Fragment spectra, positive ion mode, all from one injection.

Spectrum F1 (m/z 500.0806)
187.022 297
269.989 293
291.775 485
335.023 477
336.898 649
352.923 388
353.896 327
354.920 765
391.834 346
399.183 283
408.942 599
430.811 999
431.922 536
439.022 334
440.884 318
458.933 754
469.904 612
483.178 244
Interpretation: Likely inorganic or metal-containing ion. Retention 6.2 min.

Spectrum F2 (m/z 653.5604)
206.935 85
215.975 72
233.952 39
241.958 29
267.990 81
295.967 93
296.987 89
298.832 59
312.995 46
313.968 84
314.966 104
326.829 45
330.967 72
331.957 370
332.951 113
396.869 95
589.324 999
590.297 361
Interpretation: Likely inorganic or metal-containing ion. Retention 13.3 min.

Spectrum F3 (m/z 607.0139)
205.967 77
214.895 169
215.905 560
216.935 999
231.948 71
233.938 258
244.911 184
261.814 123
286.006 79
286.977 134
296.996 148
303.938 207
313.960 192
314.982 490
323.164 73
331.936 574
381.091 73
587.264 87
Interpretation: Likely inorganic or metal-containing ion. Retention 13.3 min.

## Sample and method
Source: Fungi
Acquired on: amaZon X
Preparation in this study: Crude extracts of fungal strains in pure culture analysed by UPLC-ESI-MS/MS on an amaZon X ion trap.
Material: crude extract of pure fungal culture
Setting: root endosphere isolate
Method: UPLC-ESI-MS/MS, amaZon X
Dataset: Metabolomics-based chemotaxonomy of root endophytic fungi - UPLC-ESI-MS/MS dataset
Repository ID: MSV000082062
